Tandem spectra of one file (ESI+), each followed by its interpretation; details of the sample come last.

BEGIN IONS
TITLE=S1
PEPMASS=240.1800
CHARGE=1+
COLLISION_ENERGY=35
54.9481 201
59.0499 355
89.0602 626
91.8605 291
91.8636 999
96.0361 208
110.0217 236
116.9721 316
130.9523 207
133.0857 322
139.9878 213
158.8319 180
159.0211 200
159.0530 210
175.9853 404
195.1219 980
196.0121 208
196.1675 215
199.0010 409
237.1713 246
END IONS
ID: Ion formula C10H26NO5+; adduct and structure open. This scan alone may not settle the call. Some main peaks are unassigned, so the spectrum may be mixed. Retention time: 69 s.

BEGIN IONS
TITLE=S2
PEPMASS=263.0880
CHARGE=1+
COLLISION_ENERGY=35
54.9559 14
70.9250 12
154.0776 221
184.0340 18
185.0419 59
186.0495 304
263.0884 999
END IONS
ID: [M]+ of C18H15S; a weak lead is triphenylsulfonium, c1ccc([S+](c2ccccc2)c2ccccc2)cc1 or something close to it. Retention time: 48 s.
Peak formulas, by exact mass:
154.0776 = C12H10+•
185.0419 = C12H9S+ (C6H6 lost)
186.0495 = C12H10S+•
263.0884 = C18H15S+ precursor
Candidates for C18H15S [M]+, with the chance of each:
triphenylsulfonium, c1ccc([S+](c2ccccc2)c2ccccc2)cc1 0.50
other 0.50

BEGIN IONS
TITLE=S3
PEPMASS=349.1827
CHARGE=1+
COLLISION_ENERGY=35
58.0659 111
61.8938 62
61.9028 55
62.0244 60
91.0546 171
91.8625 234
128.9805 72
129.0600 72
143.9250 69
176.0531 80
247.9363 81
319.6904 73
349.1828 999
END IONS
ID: Ion formula C14H30NaO8+; adduct and structure open. Another ion of the same compound would help confirm this. Retention time: 62 s.

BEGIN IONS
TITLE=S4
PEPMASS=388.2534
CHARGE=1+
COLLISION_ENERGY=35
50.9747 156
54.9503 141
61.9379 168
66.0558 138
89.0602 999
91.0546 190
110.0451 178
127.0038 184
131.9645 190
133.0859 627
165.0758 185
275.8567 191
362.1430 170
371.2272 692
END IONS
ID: Likely Octaethylene glycol, OCCOCCOCCOCCOCCOCCOCCOCCO (C16H34O9, [M+NH4]+). Retention time: 61 s.
Peak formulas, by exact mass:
89.0602 = C4H9O2+
91.0546 = C7H7+
127.0038 = C5H3O4+
133.0859 = C6H13O3+
165.0758 = C6H13O5+
371.2272 = C16H35O9+ (NH3 lost)
Candidates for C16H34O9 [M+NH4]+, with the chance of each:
Octaethylene glycol, OCCOCCOCCOCCOCCOCCOCCOCCO 0.86
other 0.14

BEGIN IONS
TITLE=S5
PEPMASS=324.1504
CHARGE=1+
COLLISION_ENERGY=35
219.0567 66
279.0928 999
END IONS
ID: Ion formula probably C20H23NOP+. Retention time: 58 s.
Peak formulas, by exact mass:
279.0928 = C18H16OP+ (C2H7N lost)

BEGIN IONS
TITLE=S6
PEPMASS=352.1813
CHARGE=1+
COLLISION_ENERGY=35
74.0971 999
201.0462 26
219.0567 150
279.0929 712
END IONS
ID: Low-mass fragments fit 74.0971 C4H12N+. Ranked ion formulas (unconfirmed): C21H23FN3O+ (95% of fragment height). Retention time: 67 s.

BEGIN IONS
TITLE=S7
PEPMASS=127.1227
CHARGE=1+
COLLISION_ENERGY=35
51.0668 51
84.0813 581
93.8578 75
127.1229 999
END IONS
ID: Ion C7H15N2+, likely [M+H]+ of C7H14N2; structure open. Retention time: 55 s.
Peak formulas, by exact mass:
84.0813 = C5H10N+ (C2H5N lost)
127.1229 = C7H15N2+ precursor

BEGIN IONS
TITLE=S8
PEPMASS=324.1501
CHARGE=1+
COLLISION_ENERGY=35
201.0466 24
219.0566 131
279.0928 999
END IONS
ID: Ion formula probably C20H23NOP+. Retention time: 69 s.
Peak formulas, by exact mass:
279.0928 = C18H16OP+ (C2H7N lost)

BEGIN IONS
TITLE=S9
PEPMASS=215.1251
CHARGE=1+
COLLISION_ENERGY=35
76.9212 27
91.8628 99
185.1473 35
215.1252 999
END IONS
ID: Ion formula probably C9H20NaO4+. Another ion of the same compound would help confirm this. Retention time: 64 s.

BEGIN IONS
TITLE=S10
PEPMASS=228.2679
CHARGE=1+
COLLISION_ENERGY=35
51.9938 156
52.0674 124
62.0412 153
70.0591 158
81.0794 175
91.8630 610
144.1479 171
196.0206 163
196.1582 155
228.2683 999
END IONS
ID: Ion formula probably C15H34N+. Some main peaks are unassigned, so the spectrum may be mixed. Retention time: 64 s.

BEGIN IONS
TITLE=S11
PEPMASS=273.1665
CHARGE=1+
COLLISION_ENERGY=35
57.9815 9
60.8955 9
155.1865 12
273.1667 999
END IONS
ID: Ion formula probably C12H26NaO5+. Another ion of the same compound would help confirm this. Retention time: 46 s.

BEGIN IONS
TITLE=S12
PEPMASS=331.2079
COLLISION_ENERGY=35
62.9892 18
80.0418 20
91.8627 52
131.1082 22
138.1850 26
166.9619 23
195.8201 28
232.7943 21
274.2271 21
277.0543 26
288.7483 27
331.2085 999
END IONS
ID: Ion formula probably C15H32NaO6+. Another ion of the same compound would help confirm this. Retention time: 68 s.

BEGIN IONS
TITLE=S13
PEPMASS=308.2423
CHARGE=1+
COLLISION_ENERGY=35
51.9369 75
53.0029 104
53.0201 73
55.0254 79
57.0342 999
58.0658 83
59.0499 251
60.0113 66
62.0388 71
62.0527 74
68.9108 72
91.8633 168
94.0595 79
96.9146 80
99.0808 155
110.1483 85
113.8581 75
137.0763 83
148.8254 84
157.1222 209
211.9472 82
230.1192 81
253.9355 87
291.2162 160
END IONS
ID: Ion formula probably C15H34NO5+. Retention time: 58 s.
Peak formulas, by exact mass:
53.0029 = C3HO+
57.0342 = C3H5O+
58.0658 = C3H8N+
59.0499 = C3H7O+
99.0808 = C6H11O+
157.1222 = C9H17O2+
291.2162 = C15H31O5+ (NH3 lost)

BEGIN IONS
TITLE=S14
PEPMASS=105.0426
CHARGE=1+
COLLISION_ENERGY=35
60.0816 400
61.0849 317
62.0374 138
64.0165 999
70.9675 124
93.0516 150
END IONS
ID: Neutral losses: HNCO to 62.0374. Retention time: 59 s.

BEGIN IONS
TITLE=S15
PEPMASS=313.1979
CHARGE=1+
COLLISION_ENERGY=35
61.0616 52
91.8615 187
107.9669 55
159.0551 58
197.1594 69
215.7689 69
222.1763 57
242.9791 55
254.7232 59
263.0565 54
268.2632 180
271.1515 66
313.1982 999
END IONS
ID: Ion formula C15H30NaO5+; adduct and structure open. Another ion of the same compound would help confirm this. Retention time: 61 s.

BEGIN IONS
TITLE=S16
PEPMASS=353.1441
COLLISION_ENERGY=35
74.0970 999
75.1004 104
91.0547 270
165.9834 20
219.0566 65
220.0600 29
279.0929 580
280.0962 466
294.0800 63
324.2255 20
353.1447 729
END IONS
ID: Low-mass fragments fit 91.0547 C7H7+, 74.0970 C4H12N+. Often a marker: 91.0547 (benzyl or tropylium); isomers are possible. The spectrum may be mixed. Retention time: 53 s.

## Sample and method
Mass spectrometer: Thermo Q Exactive Orbitrap
Study design: Retinal metabolite changes in transgenic Xenopus laevis after optic nerve crush injury, compared with sham surgery and uninjured contralateral controls. Retinas were sampled 12 and 27 days after injury, with pooled retinas per sample.
Run type: blank
Data set: Metabolomic analysis of Axon Regeneration in Xenopus laevis Retina
